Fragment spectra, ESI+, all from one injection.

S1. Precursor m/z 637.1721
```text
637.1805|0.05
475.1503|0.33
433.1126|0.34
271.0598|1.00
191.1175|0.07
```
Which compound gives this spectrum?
Likely formula C29H32O16 ([M+H]+, ion C29H33O16+). tR 275 s.
Peaks:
- m/z 271.0598 C15H11O5+
- m/z 433.1126 C21H21O10+
- m/z 637.1805 C29H33O16+ (precursor)

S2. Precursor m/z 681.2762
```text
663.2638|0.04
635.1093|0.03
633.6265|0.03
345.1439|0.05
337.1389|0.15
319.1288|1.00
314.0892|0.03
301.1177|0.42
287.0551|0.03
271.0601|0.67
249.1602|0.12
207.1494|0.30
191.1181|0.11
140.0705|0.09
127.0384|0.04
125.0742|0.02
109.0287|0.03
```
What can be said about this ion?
Likely formula C34H40N4O11 ([M+H]+, ion C34H41N4O11+). A better scan would help confirm this. tR 276 s.
Peaks:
- m/z 140.0705 C7H10NO2+
- m/z 191.1181 C11H15N2O+
- m/z 207.1494 C12H19N2O+
- m/z 249.1602 C14H21N2O2+
- m/z 271.0601 C15H11O5+
- m/z 301.1177 C16H17N2O4+
- m/z 319.1288 C16H19N2O5+
- m/z 337.1389 C16H21N2O6+
- m/z 345.1439 C18H21N2O5+

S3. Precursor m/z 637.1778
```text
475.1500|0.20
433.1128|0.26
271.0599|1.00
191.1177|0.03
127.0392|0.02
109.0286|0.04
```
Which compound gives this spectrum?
Likely formula C29H32O16 ([M+H]+, ion C29H33O16+). tR 277 s.
Peaks:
- m/z 271.0599 C15H11O5+
- m/z 433.1128 C21H21O10+

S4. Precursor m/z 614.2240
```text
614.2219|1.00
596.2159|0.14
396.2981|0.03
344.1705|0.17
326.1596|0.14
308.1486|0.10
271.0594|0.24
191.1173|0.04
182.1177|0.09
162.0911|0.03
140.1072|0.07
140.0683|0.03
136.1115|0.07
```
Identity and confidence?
Neutral losses: H2O to 596.2159. By mass alone: 140.1072 C8H14NO+, 136.1115 C9H14N+. tR 278 s.

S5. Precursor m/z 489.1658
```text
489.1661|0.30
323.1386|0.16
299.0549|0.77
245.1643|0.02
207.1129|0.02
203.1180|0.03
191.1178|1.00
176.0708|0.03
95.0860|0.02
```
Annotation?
Ion formula probably C27H25N2O7+. tR 282 s.
Peaks:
- m/z 191.1178 C11H15N2O+
- m/z 299.0549 C16H11O6+ (loss of C11H14N2O)
- m/z 323.1386 C19H19N2O3+ (loss of C8H6O4)
- m/z 489.1661 C27H25N2O7+ (precursor)

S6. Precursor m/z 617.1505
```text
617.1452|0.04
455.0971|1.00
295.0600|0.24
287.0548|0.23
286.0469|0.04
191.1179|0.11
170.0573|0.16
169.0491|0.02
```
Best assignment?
Tentatively kaempferol-3-O-rutinoside, CC1OC(OCC2OC(Oc3c(-c4ccc(O)cc4)oc4cc(O)cc(O)c4c3=O)C(O)C(O)C2O)C(O)C(O)C1O or a related isomer (C27H30O15, [M+Na]+). Class: Flavonoids. A better scan would help confirm this. tR 282 s.
Ranked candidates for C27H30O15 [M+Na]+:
- kaempferol-3-O-rutinoside, CC1OC(OCC2OC(Oc3c(-c4ccc(O)cc4)oc4cc(O)cc(O)c4c3=O)C(O)C(O)C2O)C(O)C(O)C1O, p=0.61
- Datiscetin-3-O-rutinoside, CC1OC(OCC2OC(Oc3c(-c4ccccc4O)oc4cc(O)cc(O)c4c3=O)C(O)C(O)C2O)C(O)C(O)C1O, p=0.04
- Kaempferol-7-O-neohesperidoside, CC1OC(OC2C(Oc3c(-c4ccc(O)cc4)oc4cc(O)cc(O)c4c3=O)OC(CO)C(O)C2O)C(O)C(O)C1O, p=0.03
- other, p=0.32
Peaks:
- m/z 170.0573 C8H10O4+•
- m/z 287.0548 C15H11O6+
- m/z 295.0600 C17H11O5+
- m/z 617.1452 C27H30NaO15+ (precursor)

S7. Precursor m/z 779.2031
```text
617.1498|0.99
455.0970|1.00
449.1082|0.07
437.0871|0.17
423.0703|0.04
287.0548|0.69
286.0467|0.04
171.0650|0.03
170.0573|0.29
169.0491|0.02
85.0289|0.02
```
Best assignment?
Neutral losses: C6H10O5 to 617.1498, C12H20O10 to 455.0970. tR 282 s.

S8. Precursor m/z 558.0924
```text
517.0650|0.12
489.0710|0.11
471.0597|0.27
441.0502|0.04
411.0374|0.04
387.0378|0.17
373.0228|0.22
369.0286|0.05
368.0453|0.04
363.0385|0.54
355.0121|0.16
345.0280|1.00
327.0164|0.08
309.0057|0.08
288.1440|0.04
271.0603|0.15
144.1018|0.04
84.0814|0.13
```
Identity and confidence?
Neutral losses: C8H13NO5 to 355.0121. By mass alone: 84.0814 C5H10N+. tR 283 s.

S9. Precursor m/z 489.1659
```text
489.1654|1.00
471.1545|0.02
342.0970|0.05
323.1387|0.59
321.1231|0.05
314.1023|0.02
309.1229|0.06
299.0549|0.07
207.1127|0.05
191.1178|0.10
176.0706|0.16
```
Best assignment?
Ion formula probably C27H25N2O7+. tR 284 s.
Peaks:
- m/z 176.0706 C10H10NO2+
- m/z 191.1178 C11H15N2O+
- m/z 207.1127 C11H15N2O2+
- m/z 299.0549 C16H11O6+ (loss of C11H14N2O)
- m/z 309.1229 C18H17N2O3+ (loss of C9H8O4)
- m/z 321.1231 C19H17N2O3+ (loss of C8H8O4)
- m/z 323.1387 C19H19N2O3+ (loss of C8H6O4)
- m/z 342.0970 C18H16NO6+ (loss of C9H9NO)
- m/z 489.1654 C27H25N2O7+ (precursor)

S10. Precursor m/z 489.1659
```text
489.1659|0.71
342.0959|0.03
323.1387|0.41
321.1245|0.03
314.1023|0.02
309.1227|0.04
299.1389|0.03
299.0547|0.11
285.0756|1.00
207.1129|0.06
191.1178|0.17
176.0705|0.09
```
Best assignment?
Ion formula probably C27H25N2O7+. tR 285 s.
Peaks:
- m/z 176.0705 C10H10NO2+
- m/z 191.1178 C11H15N2O+
- m/z 207.1129 C11H15N2O2+
- m/z 285.0756 C16H13O5+
- m/z 299.0547 C16H11O6+ (loss of C11H14N2O)
- m/z 323.1387 C19H19N2O3+ (loss of C8H6O4)
- m/z 489.1659 C27H25N2O7+ (precursor)

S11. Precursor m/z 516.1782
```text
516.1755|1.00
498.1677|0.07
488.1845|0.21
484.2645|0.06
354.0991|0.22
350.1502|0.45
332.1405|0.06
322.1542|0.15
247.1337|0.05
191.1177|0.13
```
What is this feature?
Neutral losses: H2O to 498.1677, CO to 488.1845. tR 287 s.

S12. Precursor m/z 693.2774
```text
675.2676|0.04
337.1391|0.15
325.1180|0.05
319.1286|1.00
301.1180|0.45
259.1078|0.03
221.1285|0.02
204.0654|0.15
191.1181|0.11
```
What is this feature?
Likely formula C35H40N4O11 ([M+H]+, ion C35H41N4O11+). Class: Tetrapyrroles and derivatives. tR 287 s.
Ranked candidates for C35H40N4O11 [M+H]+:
- COC(=O)C1C(=O)c2c([nH]c(Cc3[nH]c(C=O)c(C)c3CCO)c2C)C1c1[nH]c(C=C2NC(=O)C(C(O)CO)=C2CO)c(C)c1CCC(=O)O (in silico), p=0.11
- other, p=0.89
Peaks:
- m/z 191.1181 C11H15N2O+
- m/z 204.0654 C11H10NO3+
- m/z 301.1180 C16H17N2O4+
- m/z 319.1286 C16H19N2O5+
- m/z 325.1180 C18H17N2O4+
- m/z 337.1391 C16H21N2O6+

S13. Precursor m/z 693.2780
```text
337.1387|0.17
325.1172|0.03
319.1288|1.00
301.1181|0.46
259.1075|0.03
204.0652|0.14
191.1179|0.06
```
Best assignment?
Ion formula probably C35H41N4O11+. Class: Tetrapyrroles and derivatives. tR 289 s.
Peaks:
- m/z 191.1179 C11H15N2O+
- m/z 204.0652 C11H10NO3+
- m/z 301.1181 C16H17N2O4+
- m/z 319.1288 C16H19N2O5+
- m/z 337.1387 C16H21N2O6+

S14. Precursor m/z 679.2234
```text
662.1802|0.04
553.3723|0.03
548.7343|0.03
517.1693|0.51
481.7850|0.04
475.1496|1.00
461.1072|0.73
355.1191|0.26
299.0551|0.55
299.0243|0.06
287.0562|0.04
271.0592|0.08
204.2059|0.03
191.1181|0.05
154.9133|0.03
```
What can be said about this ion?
Likely formula C32H38O16 ([M+H]+, ion C32H39O16+). tR 290 s.
Peaks:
- m/z 271.0592 C15H11O5+
- m/z 287.0562 C15H11O6+
- m/z 299.0243 C8H11O12+
- m/z 299.0551 C16H11O6+
- m/z 355.1191 C20H19O6+
- m/z 461.1072 C22H21O11+
- m/z 517.1693 C26H29O11+ (loss of C6H10O5)

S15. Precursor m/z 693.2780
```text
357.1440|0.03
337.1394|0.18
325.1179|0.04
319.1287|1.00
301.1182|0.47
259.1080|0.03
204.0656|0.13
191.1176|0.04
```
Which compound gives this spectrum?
Ion formula probably C35H41N4O11+. Class: Tetrapyrroles and derivatives. tR 290 s.
Peaks:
- m/z 191.1176 C11H15N2O+
- m/z 204.0656 C11H10NO3+
- m/z 301.1182 C16H17N2O4+
- m/z 319.1287 C16H19N2O5+
- m/z 337.1394 C16H21N2O6+

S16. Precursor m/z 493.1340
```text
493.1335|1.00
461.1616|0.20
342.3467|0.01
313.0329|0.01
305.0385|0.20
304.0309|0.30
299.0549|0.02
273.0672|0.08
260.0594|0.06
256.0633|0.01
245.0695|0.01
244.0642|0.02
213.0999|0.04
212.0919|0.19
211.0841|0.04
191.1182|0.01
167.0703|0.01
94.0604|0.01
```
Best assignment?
Ion formula probably C21H26NaO12+. A better scan would help confirm this. tR 292 s.

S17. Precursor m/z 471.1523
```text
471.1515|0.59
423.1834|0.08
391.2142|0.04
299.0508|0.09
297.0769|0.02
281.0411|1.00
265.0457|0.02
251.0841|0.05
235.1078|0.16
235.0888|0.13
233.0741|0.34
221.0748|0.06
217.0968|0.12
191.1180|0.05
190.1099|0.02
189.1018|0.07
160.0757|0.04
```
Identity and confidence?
Ion formula probably C23H27N4O3S2+. tR 293 s.
Peaks:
- m/z 160.0757 C10H10NO+
- m/z 189.1018 C11H13N2O+
- m/z 191.1180 C11H15N2O+
- m/z 217.0968 C12H13N2O2+
- m/z 221.0748 C11H13N2OS+
- m/z 233.0741 C12H13N2OS+
- m/z 235.1078 C12H15N2O3+
- m/z 251.0841 C12H15N2O2S+
- m/z 299.0508 C12H15N2O3S2+ (loss of C11H12N2)
- m/z 391.2142 C23H27N4O2+ (loss of OS2)
- m/z 423.1834 C23H27N4O2S+ (loss of OS)
- m/z 471.1515 C23H27N4O3S2+ (precursor)

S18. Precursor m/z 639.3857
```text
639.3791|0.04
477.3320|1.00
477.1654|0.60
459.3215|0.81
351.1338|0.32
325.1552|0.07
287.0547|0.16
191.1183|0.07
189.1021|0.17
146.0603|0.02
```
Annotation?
Likely formula C36H56O8 ([M+Na]+, ion C36H56NaO8+). This ion alone may not settle the call. tR 293 s.
Peaks:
- m/z 287.0547 C15H11O6+
- m/z 459.3215 C30H44NaO2+ (loss of C6H12O6)
- m/z 477.3320 C30H46NaO3+ (loss of C6H10O5)

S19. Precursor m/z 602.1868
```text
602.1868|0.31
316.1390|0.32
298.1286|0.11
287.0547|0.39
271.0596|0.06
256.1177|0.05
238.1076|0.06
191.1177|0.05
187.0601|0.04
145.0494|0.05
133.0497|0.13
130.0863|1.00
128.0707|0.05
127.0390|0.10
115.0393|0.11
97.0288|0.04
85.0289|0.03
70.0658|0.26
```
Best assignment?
Ion formula probably C29H32NO13+. tR 294 s.
Peaks:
- m/z 70.0658 C4H8N+
- m/z 115.0393 C5H7O3+
- m/z 127.0390 C6H7O3+
- m/z 128.0707 C6H10NO2+
- m/z 130.0863 C6H12NO2+
- m/z 133.0497 C5H9O4+
- m/z 145.0494 C6H9O4+
- m/z 187.0601 C8H11O5+
- m/z 238.1076 C12H16NO4+
- m/z 256.1177 C12H18NO5+
- m/z 271.0596 C15H11O5+
- m/z 287.0547 C15H11O6+
- m/z 298.1286 C14H20NO6+
- m/z 316.1390 C14H22NO7+
- m/z 602.1868 C29H32NO13+ (precursor)

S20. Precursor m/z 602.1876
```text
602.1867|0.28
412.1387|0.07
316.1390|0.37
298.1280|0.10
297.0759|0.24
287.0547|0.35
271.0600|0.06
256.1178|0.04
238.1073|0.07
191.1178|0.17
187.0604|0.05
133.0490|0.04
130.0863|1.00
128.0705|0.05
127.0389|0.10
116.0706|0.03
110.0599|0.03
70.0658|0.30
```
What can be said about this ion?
Ion formula probably C29H32NO13+. tR 295 s.
Peaks:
- m/z 70.0658 C4H8N+
- m/z 127.0389 C6H7O3+
- m/z 128.0705 C6H10NO2+
- m/z 130.0863 C6H12NO2+
- m/z 187.0604 C8H11O5+
- m/z 238.1073 C12H16NO4+
- m/z 271.0600 C15H11O5+
- m/z 287.0547 C15H11O6+
- m/z 297.0759 C17H13O5+
- m/z 298.1280 C14H20NO6+
- m/z 316.1390 C14H22NO7+
- m/z 412.1387 C22H22NO7+ (loss of C7H10O6)
- m/z 602.1867 C29H32NO13+ (precursor)

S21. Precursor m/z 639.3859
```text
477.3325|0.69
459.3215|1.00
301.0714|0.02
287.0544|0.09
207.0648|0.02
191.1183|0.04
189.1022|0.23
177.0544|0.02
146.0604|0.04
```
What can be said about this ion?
Ion formula probably C36H56NaO8+. This ion alone may not settle the call. tR 295 s.
Peaks:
- m/z 287.0544 C15H11O6+
- m/z 459.3215 C30H44NaO2+ (loss of C6H12O6)
- m/z 477.3325 C30H46NaO3+ (loss of C6H10O5)

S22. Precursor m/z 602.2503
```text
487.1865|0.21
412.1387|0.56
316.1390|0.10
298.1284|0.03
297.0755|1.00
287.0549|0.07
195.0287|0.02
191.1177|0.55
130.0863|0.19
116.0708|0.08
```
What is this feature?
Ion formula probably C33H36N3O8+. tR 296 s.
Peaks:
- m/z 116.0708 C5H10NO2+
- m/z 130.0863 C6H12NO2+
- m/z 191.1177 C11H15N2O+
- m/z 287.0549 C15H11O6+
- m/z 297.0755 C17H13O5+
- m/z 316.1390 C14H22NO7+
- m/z 412.1387 C22H22NO7+ (loss of C11H14N2O)
- m/z 487.1865 C28H27N2O6+ (loss of C5H9NO2)

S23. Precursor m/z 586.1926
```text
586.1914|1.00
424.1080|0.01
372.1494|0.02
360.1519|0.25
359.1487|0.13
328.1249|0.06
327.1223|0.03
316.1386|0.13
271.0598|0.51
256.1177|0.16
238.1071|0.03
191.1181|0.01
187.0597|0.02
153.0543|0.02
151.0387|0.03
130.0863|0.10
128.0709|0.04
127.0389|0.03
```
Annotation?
Formula candidates: C29H32NO12+ (93% of fragment height). Under C29H32NO12+: assigned ions: 359.1487 C20H23O6+, 328.1249 C11H22NO10+, 327.1223 C19H19O5+, 316.1386 C14H22NO7+, 271.0598 C15H11O5+, 256.1177 C12H18NO5+, 238.1071 C12H16NO4+, 187.0597 C8H11O5+, 151.0387 C8H7O3+, 130.0863 C6H12NO2+, 128.0709 C6H10NO2+, 127.0389 C6H7O3+. tR 297 s.

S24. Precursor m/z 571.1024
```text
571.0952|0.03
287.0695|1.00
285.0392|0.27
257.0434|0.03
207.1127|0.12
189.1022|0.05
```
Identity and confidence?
Ion formula probably C25H24NaO14+. This ion alone may not settle the call. tR 297 s.
Peaks:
- m/z 285.0392 C15H9O6+

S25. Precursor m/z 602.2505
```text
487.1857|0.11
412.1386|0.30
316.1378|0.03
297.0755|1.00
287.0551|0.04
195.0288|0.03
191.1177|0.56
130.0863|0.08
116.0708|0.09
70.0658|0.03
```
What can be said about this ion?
Ion formula probably C33H36N3O8+. tR 297 s.
Peaks:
- m/z 116.0708 C5H10NO2+
- m/z 130.0863 C6H12NO2+
- m/z 191.1177 C11H15N2O+
- m/z 297.0755 C17H13O5+
- m/z 412.1386 C22H22NO7+ (loss of C11H14N2O)
- m/z 487.1857 C28H27N2O6+ (loss of C5H9NO2)

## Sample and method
Organism or sample type: Genista tinctoria
Instrument: Orbitrap Fusion
Setting: botanical garden, adult live plants
Data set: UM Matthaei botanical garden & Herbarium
